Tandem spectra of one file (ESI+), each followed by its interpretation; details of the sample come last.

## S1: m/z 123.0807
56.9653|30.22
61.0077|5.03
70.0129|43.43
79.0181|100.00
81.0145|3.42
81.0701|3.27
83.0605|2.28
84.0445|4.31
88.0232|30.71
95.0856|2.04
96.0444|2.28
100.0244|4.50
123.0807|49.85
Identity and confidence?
C8H11O+; most likely C8H10O as [M+H]+. No structure assigned. Retention 199 s.

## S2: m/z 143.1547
56.9653|4.17
70.0129|27.37
71.0495|4.50
72.0811|22.24 C4H10N+ (C4H9N lost)
79.0181|60.35
84.9598|28.96
85.0285|8.20
85.0761|10.57 C4H9N2+ (C4H10 lost)
88.0232|14.71
97.0077|4.35
98.0602|5.32
98.0965|8.31 C6H12N+ (C2H7N lost)
99.0441|16.61
100.1121|62.94 C6H14N+ (C2H5N lost)
102.0132|5.05
114.1154|100.00
115.1187|5.32
116.9721|16.74
120.0238|25.24
121.9664|5.91
122.0194|8.92
143.1546|16.96 C8H19N2+ (precursor)
What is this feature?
C8H19N2+; most likely C8H18N2 as [M+H]+. No structure assigned. Retention 197 s.

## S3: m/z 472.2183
52.0774|4.82
62.9781|4.54
64.9777|16.41
85.0282|5.83 C4H5O2+
111.9592|6.17
138.1017|6.05
147.0444|16.52 C9H7O2+
159.0400|6.15
165.0911|100.00 C10H13O2+
166.0947|15.30
191.2402|5.96
261.1490|10.43 C16H21O3+
279.1591|8.11 C16H23O4+ (C6H11NO6 lost)
321.7638|6.07
331.7874|7.85
341.4048|5.82
What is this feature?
Likely alpha-CEHC glucuronide, Cc1c(C)c2c(c(C)c1OC1OC(C(=O)O)C(O)C(O)C1O)CCC(C)(CCC(=O)O)O2 or a close isomer (C22H30O10, [M+NH4]+). Class: Organooxygen compounds. A better scan would help confirm this. Retention 199 s.
Chance of each structure for C22H30O10 [M+NH4]+: alpha-CEHC glucuronide, Cc1c(C)c2c(c(C)c1OC1OC(C(=O)O)C(O)C(O)C1O)CCC(C)(CCC(=O)O)O2, p=33%; none of these, p=67%

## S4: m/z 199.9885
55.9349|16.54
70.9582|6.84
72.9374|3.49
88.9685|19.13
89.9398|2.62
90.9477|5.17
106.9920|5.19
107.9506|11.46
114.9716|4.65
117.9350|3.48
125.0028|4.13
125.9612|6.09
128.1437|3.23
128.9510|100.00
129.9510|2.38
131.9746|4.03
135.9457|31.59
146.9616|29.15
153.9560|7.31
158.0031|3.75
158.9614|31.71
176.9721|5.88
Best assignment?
Reads as inorganic or metal-containing ion. Retention 195 s.

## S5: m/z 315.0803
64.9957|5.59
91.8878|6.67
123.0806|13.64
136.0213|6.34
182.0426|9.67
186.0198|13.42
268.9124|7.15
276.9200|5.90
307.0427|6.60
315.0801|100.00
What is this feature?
Ion formula probably C16H15N2O3S+. A better scan would help confirm this. Retention 199 s.

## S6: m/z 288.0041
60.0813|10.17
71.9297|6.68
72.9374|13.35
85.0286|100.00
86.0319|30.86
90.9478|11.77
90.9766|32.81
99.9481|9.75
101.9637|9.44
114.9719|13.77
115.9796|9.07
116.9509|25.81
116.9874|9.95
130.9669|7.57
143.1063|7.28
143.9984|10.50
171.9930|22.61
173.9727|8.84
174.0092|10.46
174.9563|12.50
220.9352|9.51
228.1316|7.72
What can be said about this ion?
Low-mass fragments fit 85.0286 C4H5O2+, 60.0813 C3H10N+. Possible markers: 85.0286 (the acylcarnitine marker). Formula: undetermined. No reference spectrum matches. Retention 196 s.

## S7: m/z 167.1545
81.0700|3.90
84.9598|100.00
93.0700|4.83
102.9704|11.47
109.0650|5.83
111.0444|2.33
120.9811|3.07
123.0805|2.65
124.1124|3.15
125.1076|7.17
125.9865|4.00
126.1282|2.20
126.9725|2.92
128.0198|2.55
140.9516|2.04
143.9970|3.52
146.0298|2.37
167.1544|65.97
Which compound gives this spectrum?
Ion formula probably C10H19N2+. The call may need more than this one scan. Much of the strong signal is not assigned to this ion. Retention 198 s.

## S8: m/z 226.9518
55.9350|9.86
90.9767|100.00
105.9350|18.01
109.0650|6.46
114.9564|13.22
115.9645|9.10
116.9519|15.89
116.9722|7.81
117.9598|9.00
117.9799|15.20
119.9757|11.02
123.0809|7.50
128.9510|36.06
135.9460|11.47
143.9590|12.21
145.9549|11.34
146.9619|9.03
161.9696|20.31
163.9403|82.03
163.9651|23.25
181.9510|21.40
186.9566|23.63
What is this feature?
Reads as inorganic or metal-containing ion. Retention 196 s.

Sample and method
Source: Homo sapiens
Acquired on: Q Exactive
Study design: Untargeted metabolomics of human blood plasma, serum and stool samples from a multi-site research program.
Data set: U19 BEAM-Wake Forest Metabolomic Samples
Keywords: Serum, Plasma, Fecal
